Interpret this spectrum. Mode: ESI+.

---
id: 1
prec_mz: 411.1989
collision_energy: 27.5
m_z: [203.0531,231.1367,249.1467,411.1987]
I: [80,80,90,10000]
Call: Likely formula C19H32O8 ([M+Na]+, ion C19H32NaO8+). Estimated probability 0.80.
Ranked candidates for C19H32O8 [M+Na]+: 0.29 icariside B5, CC1=CC(=O)CC(C)(C)C1(O)CCC(C)OC1OC(CO)C(O)C(O)C1O; 0.09 Icariside B8, CC(=O)CCC1=C(C)C(O)C(OC2OC(CO)C(O)C(O)C2O)CC1(C)C; 0.08 CC1=C(CCC(C)O)C(C)(C)CC(OC2OC(CO)C(O)C(O)C2O)C1=O; 0.54 none of these
Annotated peaks: 203.0531 C6H12NaO6+; 231.1367 C13H20NaO2+; 249.1467 C13H22NaO3+; 411.1987 C19H32NaO8+ (precursor)

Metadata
Study organism: Schisandra chinensis
Acquired on: Q Exactive
Title: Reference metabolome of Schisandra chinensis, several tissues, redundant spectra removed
